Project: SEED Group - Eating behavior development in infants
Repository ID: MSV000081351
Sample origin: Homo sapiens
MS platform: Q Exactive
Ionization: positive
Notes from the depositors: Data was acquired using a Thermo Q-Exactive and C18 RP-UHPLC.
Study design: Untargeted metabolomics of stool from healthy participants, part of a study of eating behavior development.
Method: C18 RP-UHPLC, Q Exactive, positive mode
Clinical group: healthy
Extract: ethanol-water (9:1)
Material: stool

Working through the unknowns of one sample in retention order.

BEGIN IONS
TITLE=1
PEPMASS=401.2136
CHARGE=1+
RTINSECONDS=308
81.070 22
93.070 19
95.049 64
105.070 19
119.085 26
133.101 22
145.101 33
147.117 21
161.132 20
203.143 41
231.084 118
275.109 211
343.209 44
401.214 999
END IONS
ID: Likely formula C18H34O8 ([M+Na]+, ion C18H34NaO8+). Confidence 0.86.
Assigned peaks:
- m/z 81.070 C6H9+
- m/z 93.070 C7H9+
- m/z 95.049 C6H7O+
- m/z 105.070 C8H9+
- m/z 119.085 C9H11+
- m/z 145.101 C11H13+
- m/z 147.117 C11H15+
- m/z 161.132 C12H17+
- m/z 203.143 C14H19O+ loss of C4H15NaO7
- m/z 231.084 C8H16NaO6+ loss of C10H18O2
- m/z 275.109 C10H20NaO7+ loss of C8H14O
- m/z 343.209 C16H32NaO6+ loss of C2H2O2
- m/z 401.214 C18H34NaO8+ precursor
Structure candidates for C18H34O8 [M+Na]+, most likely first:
- CCCCCCCC(=O)OCCOCCOCCOCCOCC(=O)O (0.35)
- CCCCC(CC)C(=O)OCCOCCOCCOCCOCC(=O)O (0.05)
- not listed (0.60)

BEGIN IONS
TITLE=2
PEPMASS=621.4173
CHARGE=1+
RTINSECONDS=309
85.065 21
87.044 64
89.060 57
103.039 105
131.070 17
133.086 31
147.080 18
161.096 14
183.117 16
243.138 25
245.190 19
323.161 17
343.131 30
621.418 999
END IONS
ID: Tentatively CCCCCCCCCCOCCOCCOCCOCCOCCOCCOCCOCCOCCOCCO or a related isomer (C30H62O11, [M+Na]+). A better scan would help confirm this. Confidence 0.62.
Assigned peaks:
- m/z 85.065 C5H9O+
- m/z 87.044 C4H7O2+
- m/z 89.060 C4H9O2+
- m/z 103.039 C4H7O3+
- m/z 131.070 C6H11O3+
- m/z 147.080 C10H11O+
- m/z 161.096 C11H13O+
- m/z 183.117 C14H15+
- m/z 243.138 C16H19O2+
- m/z 245.190 C17H25O+
- m/z 621.418 C30H62NaO11+ precursor
Structure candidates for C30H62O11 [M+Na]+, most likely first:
- CCCCCCCCCCOCCOCCOCCOCCOCCOCCOCCOCCOCCOCCO (0.62)
- not listed (0.38)

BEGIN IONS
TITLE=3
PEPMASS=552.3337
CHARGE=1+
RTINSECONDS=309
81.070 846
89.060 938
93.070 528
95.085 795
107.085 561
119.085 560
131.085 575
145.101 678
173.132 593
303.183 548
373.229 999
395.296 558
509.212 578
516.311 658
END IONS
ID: Ion formula probably C30H50NO6S+. Confidence 0.69.
Assigned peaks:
- m/z 81.070 C6H9+
- m/z 93.070 C7H9+
- m/z 95.085 C7H11+
- m/z 107.085 C8H11+
- m/z 119.085 C9H11+
- m/z 131.085 C10H11+
- m/z 145.101 C11H13+
- m/z 173.132 C13H17+
- m/z 303.183 C18H25NO3+•
- m/z 395.296 C27H39O2+ loss of C3H11NO4S
- m/z 516.311 C30H46NO4S+ loss of 2 H2O

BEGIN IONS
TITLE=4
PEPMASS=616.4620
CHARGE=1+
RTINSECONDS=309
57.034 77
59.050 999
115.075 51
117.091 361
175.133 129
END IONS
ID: [M+NH4]+ of C30H62O11, probably PPG (10), CC(O)COC(C)COC(C)COC(C)COC(C)COC(C)COC(C)COC(C)COC(C)COC(C)CO. Class: Organooxygen compounds. Confidence 0.81.
Assigned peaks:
- m/z 57.034 C3H5O+
- m/z 59.050 C3H7O+
- m/z 115.075 C6H11O2+
- m/z 117.091 C6H13O2+
- m/z 175.133 C9H19O3+
Structure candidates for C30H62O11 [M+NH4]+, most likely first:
- PPG (10), CC(O)COC(C)COC(C)COC(C)COC(C)COC(C)COC(C)COC(C)COC(C)COC(C)CO (0.81)
- CC(O)COC(C)COC(C)COC(C)COC(C)COCC(C)OCC(C)OCC(C)OCC(C)OCC(C)O (0.06)
- not listed (0.13)

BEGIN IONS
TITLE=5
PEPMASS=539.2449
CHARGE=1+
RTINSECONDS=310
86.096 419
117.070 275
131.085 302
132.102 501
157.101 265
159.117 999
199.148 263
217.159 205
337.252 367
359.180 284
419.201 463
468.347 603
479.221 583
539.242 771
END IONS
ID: By mass alone: 159.117 C12H15+, 157.101 C12H13+, 132.102 C6H14NO2+, 131.085 C10H11+, 117.070 C9H9+, 86.096 C5H12N+. Possible markers: 86.096 (leucine or isoleucine immonium).

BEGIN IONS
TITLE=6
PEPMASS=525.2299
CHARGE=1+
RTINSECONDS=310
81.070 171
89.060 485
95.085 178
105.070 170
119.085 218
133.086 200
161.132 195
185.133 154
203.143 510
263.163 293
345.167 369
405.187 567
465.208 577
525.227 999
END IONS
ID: Neutral losses: C2H4O2 to 465.208, C6H12O6 to 345.167. By mass alone: 161.132 C12H17+, 119.085 C9H11+, 105.070 C8H9+, 95.085 C7H11+, 89.060 C4H9O2+, 81.070 C6H9+. Possible markers: 89.060 (polyethylene glycol unit).

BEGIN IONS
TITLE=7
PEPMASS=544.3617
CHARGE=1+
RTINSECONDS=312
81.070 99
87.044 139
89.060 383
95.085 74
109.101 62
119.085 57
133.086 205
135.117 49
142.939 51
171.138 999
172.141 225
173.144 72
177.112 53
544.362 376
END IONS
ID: Likely formula C30H51NO6 ([M+Na]+, ion C30H51NNaO6+). Another ion of the same compound would help confirm this. Confidence 0.73.
Assigned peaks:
- m/z 81.070 C6H9+
- m/z 87.044 C4H7O2+
- m/z 95.085 C7H11+
- m/z 109.101 C8H13+
- m/z 119.085 C9H11+
- m/z 135.117 C10H15+
- m/z 171.138 C10H19O2+
- m/z 544.362 C30H51NNaO6+ precursor

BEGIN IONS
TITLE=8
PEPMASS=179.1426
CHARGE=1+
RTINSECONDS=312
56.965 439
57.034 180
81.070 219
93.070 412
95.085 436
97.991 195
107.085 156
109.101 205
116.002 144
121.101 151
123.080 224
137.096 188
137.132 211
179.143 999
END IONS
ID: Ion formula C12H19O+; adduct and structure open. Confidence 1.00.
Assigned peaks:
- m/z 57.034 C3H5O+ loss of C9H14
- m/z 81.070 C6H9+ loss of C6H10O
- m/z 93.070 C7H9+ loss of C5H10O
- m/z 95.085 C7H11+ loss of C5H8O
- m/z 107.085 C8H11+ loss of C4H8O
- m/z 109.101 C8H13+ loss of C4H6O
- m/z 121.101 C9H13+ loss of C3H6O
- m/z 123.080 C8H11O+ loss of C4H8
- m/z 137.096 C9H13O+ loss of C3H6
- m/z 137.132 C10H17+ loss of C2H2O
- m/z 179.143 C12H19O+ precursor

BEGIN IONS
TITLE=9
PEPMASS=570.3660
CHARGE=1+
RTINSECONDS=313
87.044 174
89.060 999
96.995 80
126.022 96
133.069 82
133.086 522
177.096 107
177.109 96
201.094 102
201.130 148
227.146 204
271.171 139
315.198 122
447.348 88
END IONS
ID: By mass alone: 89.060 C4H9O2+, 87.044 C4H7O2+. Possible markers: 89.060 (polyethylene glycol unit).

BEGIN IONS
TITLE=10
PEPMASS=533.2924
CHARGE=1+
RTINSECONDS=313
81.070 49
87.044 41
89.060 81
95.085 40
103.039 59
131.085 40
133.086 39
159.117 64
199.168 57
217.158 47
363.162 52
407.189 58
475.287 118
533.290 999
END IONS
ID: By mass alone: 159.117 C12H15+, 131.085 C10H11+, 103.039 C4H7O3+, 95.085 C7H11+, 89.060 C4H9O2+, 87.044 C4H7O2+, 81.070 C6H9+. Possible markers: 89.060 (polyethylene glycol unit).

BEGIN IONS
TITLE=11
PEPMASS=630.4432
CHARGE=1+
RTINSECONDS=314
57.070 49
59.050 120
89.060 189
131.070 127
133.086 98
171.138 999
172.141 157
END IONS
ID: [M+NH4]+ of C30H60O12; best candidate, uncertain: CCCCCCCC(=O)OCCOCCOCCOCCOCCOCCOCCOCCOCCOCCOCC. Confidence 0.64.
Assigned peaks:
- m/z 57.070 C4H9+
- m/z 59.050 C3H7O+
- m/z 89.060 C4H9O2+
- m/z 131.070 C6H11O3+
- m/z 171.138 C10H19O2+
Structure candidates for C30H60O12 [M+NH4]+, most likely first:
- CCCCCCCC(=O)OCCOCCOCCOCCOCCOCCOCCOCCOCCOCCOCC (0.64)
- not listed (0.36)

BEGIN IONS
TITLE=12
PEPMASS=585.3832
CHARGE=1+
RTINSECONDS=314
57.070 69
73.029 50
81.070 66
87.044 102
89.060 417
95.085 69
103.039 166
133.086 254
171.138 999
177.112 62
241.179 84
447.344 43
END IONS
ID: Formula candidates: C28H57O12+ (89% of fragment height). If right, neutral C28H56O12, [M+H]+. If C28H57O12+: assigned ions: 241.179 C14H25O3+, 177.112 C8H17O4+, 171.138 C10H19O2+, 103.039 C4H7O3+, 95.085 C7H11+, 89.060 C4H9O2+, 87.044 C4H7O2+, 81.070 C6H9+, 73.029 C3H5O2+, 57.070 C4H9+.

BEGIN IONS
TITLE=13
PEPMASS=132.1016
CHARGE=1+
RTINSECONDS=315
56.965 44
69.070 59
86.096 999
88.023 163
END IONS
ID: Tentatively Leucine, CC(C)CC(N)C(=O)O or a related isomer (C6H13NO2, [M+H]+). Class: Carboxylic acids and derivatives. Confidence 0.50.
Assigned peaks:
- m/z 69.070 C5H9+ loss of CH5NO2
- m/z 86.096 C5H12N+ loss of CH2O2
Structure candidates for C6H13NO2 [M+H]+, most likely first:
- Leucine, CC(C)CC(N)C(=O)O (0.50)
- Isoleucine, CCC(C)C(N)C(=O)O (0.08)
- Norleucine, CCCCC(N)C(=O)O (0.03)
- not listed (0.39)

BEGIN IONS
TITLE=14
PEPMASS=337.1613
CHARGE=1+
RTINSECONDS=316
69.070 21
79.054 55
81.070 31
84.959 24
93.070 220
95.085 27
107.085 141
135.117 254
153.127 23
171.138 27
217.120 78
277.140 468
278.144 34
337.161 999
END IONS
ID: Likely formula C16H26O6 ([M+Na]+, ion C16H26NaO6+). Confidence 0.74.
Assigned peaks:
- m/z 69.070 C5H9+
- m/z 79.054 C6H7+
- m/z 81.070 C6H9+
- m/z 93.070 C7H9+
- m/z 95.085 C7H11+
- m/z 107.085 C8H11+
- m/z 135.117 C10H15+
- m/z 153.127 C10H17O+ loss of C6H9NaO5
- m/z 171.138 C10H19O2+ loss of C6H7NaO4
- m/z 217.120 C12H18NaO2+ loss of C4H8O4
- m/z 277.140 C14H22NaO4+ loss of C2H4O2
- m/z 337.161 C16H26NaO6+ precursor
Structure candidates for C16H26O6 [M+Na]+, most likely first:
- CC(=O)OCC(C)C1CC(OC(C)=O)C(C)C1COC(C)=O (0.24)
- CC(=O)OCC1(C)CCCC(OC(C)=O)C1(C)COC(C)=O (0.11)
- CC(=O)OC1CC(C)(C(C)C)CC(OC(C)=O)C1OC(C)=O (0.08)
- CC(=O)OCC(OC(C)=O)C(C)(C)C(C=C(C)C)OC(C)=O (0.08)
- not listed (0.49)

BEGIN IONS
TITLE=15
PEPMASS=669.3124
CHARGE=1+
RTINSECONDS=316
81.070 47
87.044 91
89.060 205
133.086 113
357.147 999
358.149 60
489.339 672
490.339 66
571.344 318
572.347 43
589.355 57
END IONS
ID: Likely formula C28H54O14S ([M+Na]+, ion C28H54NaO14S+). Another ion of the same compound would help confirm this. Confidence 0.87.
Assigned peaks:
- m/z 81.070 C6H9+
- m/z 87.044 C4H7O2+
- m/z 89.060 C4H9O2+
- m/z 489.339 C24H50NaO8+ loss of C4H4O6S
- m/z 571.344 C28H52NaO10+ loss of H2O4S
- m/z 589.355 C28H54NaO11+ loss of SO3

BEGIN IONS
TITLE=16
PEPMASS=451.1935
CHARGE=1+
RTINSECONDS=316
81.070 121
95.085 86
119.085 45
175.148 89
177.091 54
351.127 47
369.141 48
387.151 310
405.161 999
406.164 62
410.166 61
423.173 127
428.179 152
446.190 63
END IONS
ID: By mass alone: 95.085 C7H11+, 81.070 C6H9+.

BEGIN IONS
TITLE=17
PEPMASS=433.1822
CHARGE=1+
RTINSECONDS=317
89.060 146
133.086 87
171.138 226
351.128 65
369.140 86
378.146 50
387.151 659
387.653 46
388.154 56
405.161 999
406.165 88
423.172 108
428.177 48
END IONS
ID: By mass alone: 171.138 C10H19O2+, 89.060 C4H9O2+.

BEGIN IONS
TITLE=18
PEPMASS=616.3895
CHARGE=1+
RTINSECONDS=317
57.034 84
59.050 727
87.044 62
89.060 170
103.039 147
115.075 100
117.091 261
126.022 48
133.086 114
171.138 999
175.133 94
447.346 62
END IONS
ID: [M+NH4]+ of C28H54O13, probably CCCCCCCC(=O)OCCOCCOCCOCCOCCOCCOCCOCCOCCOCC(=O)O. Confidence 0.72.
Assigned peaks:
- m/z 57.034 C3H5O+
- m/z 59.050 C3H7O+
- m/z 87.044 C4H7O2+
- m/z 89.060 C4H9O2+
- m/z 103.039 C4H7O3+ (*CCOCC(=O)O)
- m/z 115.075 C6H11O2+
- m/z 117.091 C6H13O2+
- m/z 171.138 C10H19O2+ (*CCOC(=O)CCCCCCC)
- m/z 175.133 C9H19O3+
Structure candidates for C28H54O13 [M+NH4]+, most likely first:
- CCCCCCCC(=O)OCCOCCOCCOCCOCCOCCOCCOCCOCCOCC(=O)O (0.72)
- CCCCC(CC)C(=O)OCCOCCOCCOCCOCCOCCOCCOCCOCCOCC(=O)O (0.04)
- not listed (0.24)

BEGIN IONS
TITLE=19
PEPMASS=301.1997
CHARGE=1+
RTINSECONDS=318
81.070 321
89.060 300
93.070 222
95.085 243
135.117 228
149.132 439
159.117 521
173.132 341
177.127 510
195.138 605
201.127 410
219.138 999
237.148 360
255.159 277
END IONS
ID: Ion formula probably C16H29O5+. Another ion of the same compound would help confirm this. Confidence 0.65.
Assigned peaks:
- m/z 81.070 C6H9+
- m/z 89.060 C4H9O2+
- m/z 93.070 C7H9+
- m/z 95.085 C7H11+
- m/z 135.117 C10H15+ loss of C6H14O5
- m/z 149.132 C11H17+ loss of C5H12O5
- m/z 159.117 C12H15+ loss of C4H14O5
- m/z 173.132 C13H17+ loss of C3H12O5
- m/z 195.138 C12H19O2+ loss of C4H10O3
- m/z 201.127 C14H17O+ loss of C2H12O4
- m/z 219.138 C14H19O2+ loss of C2H10O3
- m/z 237.148 C14H21O3+ loss of C2H8O2
- m/z 255.159 C14H23O4+ loss of C2H6O

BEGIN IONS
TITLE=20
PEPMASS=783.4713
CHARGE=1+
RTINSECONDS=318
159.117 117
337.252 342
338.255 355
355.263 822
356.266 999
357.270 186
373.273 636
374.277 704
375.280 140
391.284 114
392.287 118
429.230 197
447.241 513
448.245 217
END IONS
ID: Ion formula probably C36H72NaO16+. Another ion of the same compound would help confirm this.

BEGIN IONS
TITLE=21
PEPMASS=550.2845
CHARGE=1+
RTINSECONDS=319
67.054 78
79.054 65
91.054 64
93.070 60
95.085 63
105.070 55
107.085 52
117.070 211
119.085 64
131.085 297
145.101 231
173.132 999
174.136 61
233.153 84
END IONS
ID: Likely formula C25H40O12 ([M+NH4]+, ion C25H44NO12+). Confidence 0.79.
Assigned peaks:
- m/z 67.054 C5H7+
- m/z 79.054 C6H7+
- m/z 91.054 C7H7+
- m/z 93.070 C7H9+
- m/z 95.085 C7H11+
- m/z 105.070 C8H9+
- m/z 107.085 C8H11+
- m/z 117.070 C9H9+
- m/z 119.085 C9H11+
- m/z 131.085 C10H11+
- m/z 145.101 C11H13+
- m/z 173.132 C13H17+
- m/z 233.153 C15H21O2+

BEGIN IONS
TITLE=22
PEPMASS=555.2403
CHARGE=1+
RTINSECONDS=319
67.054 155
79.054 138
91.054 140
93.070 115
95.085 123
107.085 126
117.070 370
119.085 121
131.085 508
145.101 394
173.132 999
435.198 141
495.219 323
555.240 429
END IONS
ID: Likely formula C25H40O12 ([M+Na]+, ion C25H40NaO12+). Another ion of the same compound would help confirm this. Confidence 0.73.
Assigned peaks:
- m/z 67.054 C5H7+
- m/z 79.054 C6H7+
- m/z 91.054 C7H7+
- m/z 93.070 C7H9+
- m/z 95.085 C7H11+
- m/z 107.085 C8H11+
- m/z 117.070 C9H9+
- m/z 119.085 C9H11+
- m/z 131.085 C10H11+
- m/z 145.101 C11H13+
- m/z 173.132 C13H17+
- m/z 435.198 C21H32NaO8+ loss of C4H8O4
- m/z 495.219 C23H36NaO10+ loss of C2H4O2
- m/z 555.240 C25H40NaO12+ precursor

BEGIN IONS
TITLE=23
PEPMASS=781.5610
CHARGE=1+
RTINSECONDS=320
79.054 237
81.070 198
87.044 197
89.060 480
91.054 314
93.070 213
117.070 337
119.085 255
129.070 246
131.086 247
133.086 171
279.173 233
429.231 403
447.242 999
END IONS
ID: Ion formula C48H77O8+; adduct and structure open. A better scan would help confirm this. Confidence 0.97.
Assigned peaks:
- m/z 79.054 C6H7+
- m/z 81.070 C6H9+
- m/z 87.044 C4H7O2+
- m/z 91.054 C7H7+
- m/z 93.070 C7H9+
- m/z 117.070 C9H9+
- m/z 119.085 C9H11+
- m/z 129.070 C10H9+
- m/z 131.086 C10H11+
- m/z 279.173 C20H23O+
Structure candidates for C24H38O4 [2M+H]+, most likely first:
- CC(CCC(=O)O)C1CCC2C3CC(=O)C4CC(O)CCC4(C)C3CCC12C (0.08)
- 3a,7k-chenodeoxy-cholic-acid, CC(CCC(=O)O)C1CCC2C3C(=O)CC4CC(O)CCC4(C)C3CCC12C (0.08)
- not listed (0.84)

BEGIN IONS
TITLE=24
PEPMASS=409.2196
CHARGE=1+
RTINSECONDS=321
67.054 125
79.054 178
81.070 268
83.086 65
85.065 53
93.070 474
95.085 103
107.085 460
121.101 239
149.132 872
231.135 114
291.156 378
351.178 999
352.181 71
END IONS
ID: Likely formula C20H34O7 ([M+Na]+, ion C20H34NaO7+). A better scan would help confirm this. Confidence 0.90.
Assigned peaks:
- m/z 67.054 C5H7+
- m/z 79.054 C6H7+
- m/z 81.070 C6H9+
- m/z 83.086 C6H11+
- m/z 85.065 C5H9O+
- m/z 93.070 C7H9+
- m/z 95.085 C7H11+
- m/z 107.085 C8H11+
- m/z 121.101 C9H13+
- m/z 149.132 C11H17+
- m/z 231.135 C13H20NaO2+ loss of C7H14O5
- m/z 291.156 C15H24NaO4+ loss of C5H10O3
- m/z 351.178 C17H28NaO6+ loss of C3H6O

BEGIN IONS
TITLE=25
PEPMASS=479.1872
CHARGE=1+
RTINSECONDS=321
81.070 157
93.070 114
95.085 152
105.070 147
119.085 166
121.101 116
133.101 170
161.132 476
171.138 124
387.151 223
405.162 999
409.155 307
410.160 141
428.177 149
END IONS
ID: By mass alone: 171.138 C10H19O2+, 161.132 C12H17+, 121.101 C9H13+, 119.085 C9H11+, 105.070 C8H9+, 95.085 C7H11+, 93.070 C7H9+, 81.070 C6H9+.

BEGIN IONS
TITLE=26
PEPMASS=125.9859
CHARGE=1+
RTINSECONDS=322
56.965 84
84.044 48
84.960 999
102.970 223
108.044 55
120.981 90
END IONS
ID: Likely calcium adduct ion: CaC3H4NO2+. Confidence 0.65.

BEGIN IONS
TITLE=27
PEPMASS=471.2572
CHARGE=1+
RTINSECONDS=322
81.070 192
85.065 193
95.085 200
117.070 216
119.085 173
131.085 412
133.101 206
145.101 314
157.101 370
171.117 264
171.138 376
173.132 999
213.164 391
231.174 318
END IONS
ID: Ion formula probably C24H39O9+. Confidence 0.62.
Assigned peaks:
- m/z 81.070 C6H9+
- m/z 85.065 C5H9O+
- m/z 95.085 C7H11+
- m/z 117.070 C9H9+
- m/z 119.085 C9H11+
- m/z 131.085 C10H11+
- m/z 145.101 C11H13+
- m/z 157.101 C12H13+
- m/z 171.117 C13H15+
- m/z 171.138 C10H19O2+
- m/z 173.132 C13H17+
- m/z 213.164 C16H21+
- m/z 231.174 C16H23O+

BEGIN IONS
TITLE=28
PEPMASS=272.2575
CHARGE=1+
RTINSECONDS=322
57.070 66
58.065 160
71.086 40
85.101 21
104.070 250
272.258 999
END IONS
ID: [M+H]+ of C16H33NO2; probably 2-(Dodecyldimethylammonio)acetate, CCCCCCCCCCCC[N+](C)(C)CC(=O)[O-] or a near isomer. Class: Carboxylic acids and derivatives. Confidence 0.82.
Assigned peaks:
- m/z 57.070 C4H9+
- m/z 58.065 C3H8N+
- m/z 71.086 C5H11+
- m/z 85.101 C6H13+ loss of C10H21NO2
- m/z 104.070 C4H10NO2+ loss of C12H24
- m/z 272.258 C16H34NO2+ precursor
Structure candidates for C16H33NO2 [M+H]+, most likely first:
- 2-(Dodecyldimethylammonio)acetate, CCCCCCCCCCCC[N+](C)(C)CC(=O)[O-] (0.82)
- not listed (0.18)

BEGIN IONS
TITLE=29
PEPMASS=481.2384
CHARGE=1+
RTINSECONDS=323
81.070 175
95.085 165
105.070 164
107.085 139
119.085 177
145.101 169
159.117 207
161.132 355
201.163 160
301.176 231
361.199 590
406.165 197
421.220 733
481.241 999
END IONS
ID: Ion formula probably C23H38NaO9+. Confidence 0.59.
Assigned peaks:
- m/z 81.070 C6H9+
- m/z 95.085 C7H11+
- m/z 105.070 C8H9+
- m/z 107.085 C8H11+
- m/z 119.085 C9H11+
- m/z 145.101 C11H13+
- m/z 159.117 C12H15+
- m/z 161.132 C12H17+
- m/z 201.163 C15H21+
- m/z 301.176 C17H26NaO3+ loss of C6H12O6
- m/z 361.199 C19H30NaO5+ loss of C4H8O4
- m/z 481.241 C23H38NaO9+ precursor
